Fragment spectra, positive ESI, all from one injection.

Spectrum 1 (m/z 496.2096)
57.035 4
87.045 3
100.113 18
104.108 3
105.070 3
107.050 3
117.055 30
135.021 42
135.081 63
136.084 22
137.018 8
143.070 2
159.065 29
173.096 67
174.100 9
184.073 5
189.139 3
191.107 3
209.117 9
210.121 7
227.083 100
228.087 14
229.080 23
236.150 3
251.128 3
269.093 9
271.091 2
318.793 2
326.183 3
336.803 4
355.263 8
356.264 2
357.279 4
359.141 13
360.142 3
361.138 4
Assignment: [M+NH4]+ of C25H31ClO7; a weak lead is CC(=O)OCC(COc1ccc(C(C)(C)c2ccc(OCC(O)CCl)cc2)cc1)OC(C)=O or something close to it. Likely class: Benzene and substituted derivatives. It comes off at 763 s.
Candidates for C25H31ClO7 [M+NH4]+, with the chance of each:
- CC(=O)OCC(COc1ccc(C(C)(C)c2ccc(OCC(O)CCl)cc2)cc1)OC(C)=O: 39%
- CC(=O)OCC(O)COc1ccc(C(C)(C)c2ccc(OCC(CCl)OC(C)=O)cc2)cc1 (in silico): 3%
- other: 58%
Assigned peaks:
- 117.055 C5H9O3+
- 135.021 C5H8ClO2+
- 135.081 C9H11O+
- 159.065 C7H11O4+
- 173.096 C12H13O+
- 184.073 C6H15ClNO3+
- 209.117 C12H17O3+
- 227.083 C12H16ClO2+
- 355.263 C24H35O2+
- 359.141 C21H24ClO3+

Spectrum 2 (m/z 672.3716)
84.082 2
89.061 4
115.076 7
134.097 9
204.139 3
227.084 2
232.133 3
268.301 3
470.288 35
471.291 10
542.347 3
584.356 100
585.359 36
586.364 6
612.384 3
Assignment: By mass alone: 134.097 C9H12N+, 115.076 C6H11O2+. It comes off at 764 s.

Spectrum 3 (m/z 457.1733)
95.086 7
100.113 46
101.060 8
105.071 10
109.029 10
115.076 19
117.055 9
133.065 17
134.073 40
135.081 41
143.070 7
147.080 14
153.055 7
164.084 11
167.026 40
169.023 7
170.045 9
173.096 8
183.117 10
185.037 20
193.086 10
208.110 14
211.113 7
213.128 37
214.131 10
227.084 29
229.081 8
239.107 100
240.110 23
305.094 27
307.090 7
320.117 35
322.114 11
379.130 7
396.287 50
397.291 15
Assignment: By mass alone: 135.081 C9H11O+, 117.055 C5H9O3+, 115.076 C6H11O2+, 109.029 C6H5O2+, 105.071 C8H9+, 101.060 C5H9O2+, 100.113 C6H14N+, 95.086 C7H11+. It comes off at 764 s.

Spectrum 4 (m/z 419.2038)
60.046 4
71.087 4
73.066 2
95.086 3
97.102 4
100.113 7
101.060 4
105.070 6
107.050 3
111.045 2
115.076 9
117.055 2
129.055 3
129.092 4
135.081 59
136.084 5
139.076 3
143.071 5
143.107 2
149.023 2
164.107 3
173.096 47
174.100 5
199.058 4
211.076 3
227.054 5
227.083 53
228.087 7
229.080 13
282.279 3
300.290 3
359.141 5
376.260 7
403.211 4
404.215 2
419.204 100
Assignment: Tentative composition C21H32NaO7+. It comes off at 764 s.
Assigned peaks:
- 71.087 C5H11+
- 95.086 C7H11+
- 97.102 C7H13+
- 101.060 C5H9O2+
- 105.070 C8H9+
- 107.050 C7H7O+
- 115.076 C6H11O2+
- 129.055 C6H9O3+
- 129.092 C7H13O2+
- 135.081 C9H11O+
- 139.076 C8H11O2+
- 143.107 C8H15O2+
- 173.096 C12H13O+
- 199.058 C7H12NaO5+
- 211.076 C14H11O2+
- 227.054 C8H12NaO6+
- 419.204 C21H32NaO7+ precursor

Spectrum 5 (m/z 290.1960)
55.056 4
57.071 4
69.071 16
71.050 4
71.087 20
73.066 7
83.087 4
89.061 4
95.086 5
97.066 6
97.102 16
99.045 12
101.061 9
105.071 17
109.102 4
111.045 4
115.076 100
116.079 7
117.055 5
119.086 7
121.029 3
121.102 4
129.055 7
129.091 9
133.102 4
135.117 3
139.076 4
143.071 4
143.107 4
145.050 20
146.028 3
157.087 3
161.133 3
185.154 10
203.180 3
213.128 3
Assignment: C14H28NO5+; most likely C14H24O5 as [M+NH4]+. No structure assigned. It comes off at 765 s.
Assigned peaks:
- 69.071 C5H9+
- 71.087 C5H11+
- 73.066 C4H9O+
- 89.061 C4H9O2+
- 95.086 C7H11+
- 97.066 C6H9O+
- 97.102 C7H13+
- 99.045 C5H7O2+
- 101.061 C5H9O2+
- 105.071 C8H9+
- 115.076 C6H11O2+
- 117.055 C5H9O3+
- 119.086 C9H11+
- 129.055 C6H9O3+
- 129.091 C7H13O2+
- 145.050 C6H9O4+
- 185.154 C11H21O2+

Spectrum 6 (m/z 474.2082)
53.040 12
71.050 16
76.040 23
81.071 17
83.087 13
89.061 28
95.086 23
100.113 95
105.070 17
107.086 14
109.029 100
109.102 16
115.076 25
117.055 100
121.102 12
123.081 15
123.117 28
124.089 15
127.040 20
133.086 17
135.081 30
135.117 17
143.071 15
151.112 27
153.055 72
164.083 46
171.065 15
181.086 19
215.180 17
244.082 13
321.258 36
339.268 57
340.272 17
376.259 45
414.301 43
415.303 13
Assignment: Ranked ion formulas (unconfirmed): C20H32N3O10+ (78% of fragment height); C21H36N3O5S2+ (84% of fragment height). By mass alone: 135.117 C10H15+, 135.081 C9H11O+, 133.086 C6H13O3+, 127.040 C6H7O3+, 123.117 C9H15+, 123.081 C8H11O+, 121.102 C9H13+, 117.055 C5H9O3+, 115.076 C6H11O2+, 109.102 C8H13+, 109.029 C6H5O2+, 107.086 C8H11+, 105.070 C8H9+, 100.113 C6H14N+, 95.086 C7H11+, 89.061 C4H9O2+, 83.087 C6H11+, 81.071 C6H9+, 76.040 C2H6NO2+, 71.050 C4H7O+. Commonly read as 133.086 (polyethylene glycol unit), 89.061 (polyethylene glycol unit), though other structures fit. It comes off at 765 s.

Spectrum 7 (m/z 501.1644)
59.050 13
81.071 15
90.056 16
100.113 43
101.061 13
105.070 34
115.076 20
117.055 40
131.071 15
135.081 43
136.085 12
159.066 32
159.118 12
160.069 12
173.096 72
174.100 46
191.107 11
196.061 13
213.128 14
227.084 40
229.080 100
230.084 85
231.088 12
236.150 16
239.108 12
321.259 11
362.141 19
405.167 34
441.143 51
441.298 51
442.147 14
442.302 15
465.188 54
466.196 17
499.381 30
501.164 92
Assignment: Composition C25H31ClNaO7+; not identified further. Likely class: Benzene and substituted derivatives. This ion alone may not settle the call. It comes off at 765 s.
Assigned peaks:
- 59.050 C3H7O+
- 81.071 C6H9+
- 101.061 C5H9O2+
- 105.070 C8H9+
- 115.076 C6H11O2+
- 117.055 C5H9O3+
- 131.071 C6H11O3+
- 135.081 C9H11O+
- 159.066 C7H11O4+
- 159.118 C12H15+
- 173.096 C12H13O+
- 191.107 C12H15O2+
- 213.128 C15H17O+
- 239.108 C16H15O2+
- 362.141 C22H24ClNaO+•
- 441.143 C23H27ClNaO5+ loss of C2H4O2
- 465.188 C25H30NaO7+ loss of HCl
- 466.196 C25H31NaO7+•
- 501.164 C25H31ClNaO7+ precursor

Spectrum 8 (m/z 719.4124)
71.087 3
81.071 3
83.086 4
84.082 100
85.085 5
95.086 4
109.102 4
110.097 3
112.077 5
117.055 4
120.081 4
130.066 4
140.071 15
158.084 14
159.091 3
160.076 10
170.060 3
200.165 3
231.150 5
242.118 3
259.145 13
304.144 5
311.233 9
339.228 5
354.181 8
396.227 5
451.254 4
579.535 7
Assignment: Tentative composition C39H55N6O7+. It comes off at 765 s.
Assigned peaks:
- 83.086 C6H11+
- 84.082 C5H10N+
- 95.086 C7H11+
- 112.077 C6H10NO+
- 120.081 C8H10N+
- 140.071 C7H10NO2+
- 158.084 C10H10N2+•
- 160.076 C10H10NO+
- 231.150 C14H19N2O+
- 259.145 C15H19N2O2+
- 304.144 C19H18N3O+
- 311.233 C17H31N2O3+
- 339.228 C18H31N2O4+

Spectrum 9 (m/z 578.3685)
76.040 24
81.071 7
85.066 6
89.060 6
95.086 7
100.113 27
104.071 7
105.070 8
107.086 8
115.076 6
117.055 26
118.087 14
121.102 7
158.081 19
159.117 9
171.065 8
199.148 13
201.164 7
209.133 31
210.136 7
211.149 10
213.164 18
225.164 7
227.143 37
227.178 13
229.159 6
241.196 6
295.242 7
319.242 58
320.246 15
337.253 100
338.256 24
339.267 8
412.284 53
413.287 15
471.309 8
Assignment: C32H52NO8+; most likely C32H51NO8 as [M+H]+. No structure assigned. It comes off at 766 s.
Assigned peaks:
- 76.040 C2H6NO2+
- 81.071 C6H9+
- 85.066 C5H9O+
- 95.086 C7H11+
- 100.113 C6H14N+
- 104.071 C4H10NO2+
- 105.070 C8H9+
- 107.086 C8H11+
- 115.076 C6H11O2+
- 117.055 C5H9O3+
- 118.087 C5H12NO2+
- 121.102 C9H13+
- 158.081 C7H12NO3+
- 159.117 C12H15+
- 171.065 C8H11O4+
- 199.148 C15H19+
- 201.164 C15H21+
- 209.133 C16H17+
- 211.149 C16H19+
- 213.164 C16H21+
- 225.164 C17H21+
- 227.143 C16H19O+
- 229.159 C16H21O+
- 241.196 C18H25+
- 295.242 C22H31+
- 337.253 C24H33O+
- 412.284 C26H38NO3+
- 471.309 C29H43O5+

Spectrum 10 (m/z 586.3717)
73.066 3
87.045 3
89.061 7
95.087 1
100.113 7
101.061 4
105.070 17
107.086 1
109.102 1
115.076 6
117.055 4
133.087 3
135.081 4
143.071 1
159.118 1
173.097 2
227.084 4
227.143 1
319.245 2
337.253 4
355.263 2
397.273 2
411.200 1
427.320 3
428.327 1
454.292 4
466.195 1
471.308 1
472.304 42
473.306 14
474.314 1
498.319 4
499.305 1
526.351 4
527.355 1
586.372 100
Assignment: Ranked ion formulas (unconfirmed): C27H57NO10P+ (96% of fragment height). Precursor loses C2H4O2 to 526.351. By mass alone: 135.081 C9H11O+, 133.087 C6H13O3+, 117.055 C5H9O3+, 115.076 C6H11O2+, 105.070 C8H9+, 101.061 C5H9O2+, 100.113 C6H14N+, 89.061 C4H9O2+, 87.045 C4H7O2+, 73.066 C4H9O+. Commonly read as 89.061 (polyethylene glycol unit), though other structures fit. It comes off at 766 s.

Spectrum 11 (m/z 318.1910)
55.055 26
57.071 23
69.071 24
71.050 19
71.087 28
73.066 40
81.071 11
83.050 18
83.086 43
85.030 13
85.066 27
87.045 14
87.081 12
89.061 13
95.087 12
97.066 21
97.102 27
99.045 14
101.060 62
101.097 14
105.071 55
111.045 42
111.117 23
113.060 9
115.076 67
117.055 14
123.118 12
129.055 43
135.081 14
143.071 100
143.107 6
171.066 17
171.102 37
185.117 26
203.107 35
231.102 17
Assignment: C15H28NO6+; most likely C15H24O6 as [M+NH4]+. No structure assigned. It comes off at 767 s.
Assigned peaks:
- 55.055 C4H7+
- 57.071 C4H9+
- 69.071 C5H9+
- 71.050 C4H7O+
- 71.087 C5H11+
- 73.066 C4H9O+
- 81.071 C6H9+
- 83.050 C5H7O+
- 83.086 C6H11+
- 85.030 C4H5O2+
- 85.066 C5H9O+
- 87.045 C4H7O2+
- 87.081 C5H11O+
- 89.061 C4H9O2+
- 95.087 C7H11+
- 97.066 C6H9O+
- 97.102 C7H13+
- 99.045 C5H7O2+
- 101.060 C5H9O2+
- 101.097 C6H13O+
- 105.071 C8H9+
- 111.045 C6H7O2+
- 111.117 C8H15+
- 113.060 C6H9O2+
- 115.076 C6H11O2+
- 117.055 C5H9O3+
- 123.118 C9H15+
- 129.055 C6H9O3+
- 135.081 C9H11O+
- 143.107 C8H15O2+
- 171.066 C8H11O4+
- 171.102 C9H15O3+
- 185.117 C10H17O3+
- 203.107 C13H15O2+

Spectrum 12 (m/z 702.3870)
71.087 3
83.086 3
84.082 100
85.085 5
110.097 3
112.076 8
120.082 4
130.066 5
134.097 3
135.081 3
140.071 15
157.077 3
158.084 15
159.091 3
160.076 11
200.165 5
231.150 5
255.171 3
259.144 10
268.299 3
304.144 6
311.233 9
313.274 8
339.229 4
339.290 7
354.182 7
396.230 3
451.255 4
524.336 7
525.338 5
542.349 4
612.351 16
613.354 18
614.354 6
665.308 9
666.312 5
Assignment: Tentative composition C39H52N5O7+. It comes off at 767 s.
Assigned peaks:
- 84.082 C5H10N+
- 112.076 C6H10NO+
- 130.066 C9H8N+
- 140.071 C7H10NO2+
- 158.084 C10H10N2+•
- 160.076 C10H10NO+
- 200.165 C11H22NO2+
- 231.150 C14H19N2O+
- 259.144 C15H19N2O2+
- 311.233 C17H31N2O3+
- 313.274 C19H37O3+
- 339.290 C21H39O3+
- 354.182 C20H24N3O3+
- 525.338 C36H45O3+
- 612.351 C33H48N4O7+•
- 613.354 C37H47N3O5+•
- 614.354 C32H48N5O7+ loss of C7H4

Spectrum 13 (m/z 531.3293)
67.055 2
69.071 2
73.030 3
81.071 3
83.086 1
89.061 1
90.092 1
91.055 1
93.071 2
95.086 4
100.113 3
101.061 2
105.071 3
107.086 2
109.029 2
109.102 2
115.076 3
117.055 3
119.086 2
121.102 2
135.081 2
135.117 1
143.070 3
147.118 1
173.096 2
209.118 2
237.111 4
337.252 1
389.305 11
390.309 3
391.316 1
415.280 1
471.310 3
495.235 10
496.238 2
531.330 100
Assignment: C29H48NaO7+; most likely C29H48O7 as [M+Na]+. No structure assigned. It comes off at 767 s.
Assigned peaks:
- 67.055 C5H7+
- 69.071 C5H9+
- 73.030 C3H5O2+
- 81.071 C6H9+
- 83.086 C6H11+
- 91.055 C7H7+
- 93.071 C7H9+
- 95.086 C7H11+
- 101.061 C5H9O2+
- 105.071 C8H9+
- 107.086 C8H11+
- 109.029 C6H5O2+
- 109.102 C8H13+
- 115.076 C6H11O2+
- 117.055 C5H9O3+
- 119.086 C9H11+
- 121.102 C9H13+
- 135.081 C9H11O+
- 135.117 C10H15+
- 147.118 C11H15+
- 173.096 C12H13O+
- 209.118 C12H17O3+
- 237.111 C11H18NaO4+
- 337.252 C22H34NaO+
- 471.310 C27H44NaO5+ loss of C2H4O2
- 531.330 C29H48NaO7+ precursor

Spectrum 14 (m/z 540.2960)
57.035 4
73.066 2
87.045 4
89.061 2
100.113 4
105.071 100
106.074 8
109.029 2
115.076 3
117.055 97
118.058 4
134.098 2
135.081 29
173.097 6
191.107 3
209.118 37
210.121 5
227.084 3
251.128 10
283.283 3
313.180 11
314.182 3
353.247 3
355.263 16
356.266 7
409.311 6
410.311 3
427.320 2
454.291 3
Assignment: Tentative composition C31H42NO7+. It comes off at 768 s.
Assigned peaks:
- 57.035 C3H5O+
- 105.071 C8H9+
- 117.055 C5H9O3+
- 135.081 C9H11O+
- 173.097 C12H13O+
- 209.118 C12H17O3+
- 251.128 C14H19O4+
- 313.180 C20H25O3+
- 355.263 C24H35O2+
- 409.311 C28H41O2+

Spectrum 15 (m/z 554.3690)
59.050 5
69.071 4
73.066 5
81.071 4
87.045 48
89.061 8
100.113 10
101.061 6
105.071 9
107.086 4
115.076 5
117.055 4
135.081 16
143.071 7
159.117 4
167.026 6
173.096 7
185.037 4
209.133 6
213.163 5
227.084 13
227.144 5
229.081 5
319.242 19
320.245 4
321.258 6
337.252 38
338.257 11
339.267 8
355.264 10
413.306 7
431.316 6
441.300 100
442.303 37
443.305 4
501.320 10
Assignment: C30H52NO8+; most likely C30H48O8 as [M+NH4]+. No structure assigned. It comes off at 768 s.
Assigned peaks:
- 59.050 C3H7O+
- 73.066 C4H9O+
- 81.071 C6H9+
- 87.045 C4H7O2+
- 101.061 C5H9O2+
- 105.071 C8H9+
- 115.076 C6H11O2+
- 117.055 C5H9O3+
- 135.081 C9H11O+
- 159.117 C12H15+
- 173.096 C12H13O+
- 209.133 C16H17+
- 227.144 C16H19O+
- 413.306 C27H41O3+
- 431.316 C27H43O4+
- 441.300 C28H41O4+
- 501.320 C30H45O6+ loss of 2 H2O + NH3

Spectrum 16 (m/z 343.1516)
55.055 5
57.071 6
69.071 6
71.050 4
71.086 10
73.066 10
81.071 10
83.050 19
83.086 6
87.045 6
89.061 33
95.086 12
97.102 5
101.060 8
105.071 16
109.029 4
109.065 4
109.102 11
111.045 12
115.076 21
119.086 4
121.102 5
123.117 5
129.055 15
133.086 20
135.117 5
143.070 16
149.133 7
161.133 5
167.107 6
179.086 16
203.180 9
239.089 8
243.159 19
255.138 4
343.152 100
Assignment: Tentative composition C18H24NaO5+. A better scan would help confirm this. It comes off at 768 s.
Assigned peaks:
- 55.055 C4H7+
- 57.071 C4H9+
- 69.071 C5H9+
- 71.050 C4H7O+
- 71.086 C5H11+
- 73.066 C4H9O+
- 81.071 C6H9+
- 83.050 C5H7O+
- 83.086 C6H11+
- 87.045 C4H7O2+
- 95.086 C7H11+
- 97.102 C7H13+
- 101.060 C5H9O2+
- 105.071 C8H9+
- 109.029 C6H5O2+
- 109.065 C7H9O+
- 109.102 C8H13+
- 111.045 C6H7O2+
- 115.076 C6H11O2+
- 119.086 C9H11+
- 121.102 C9H13+
- 123.117 C9H15+
- 129.055 C6H9O3+
- 135.117 C10H15+
- 149.133 C11H17+
- 161.133 C12H17+
- 167.107 C10H15O2+
- 179.086 C14H11+
- 203.180 C15H23+
- 239.089 C10H16NaO5+
- 255.138 C17H19O2+ loss of CH5NaO3
- 343.152 C18H24NaO5+ precursor

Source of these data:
Source: Fusarium fujikuroi
Instrument: Q Exactive
Sample: material: culture extract; treatment: unconditioned medium control; medium: high-nitrogen ICI medium (60 mM NH4NO3)
Data set: Fusarium
Keywords: Co-Culture 10% ICI 100% ICI
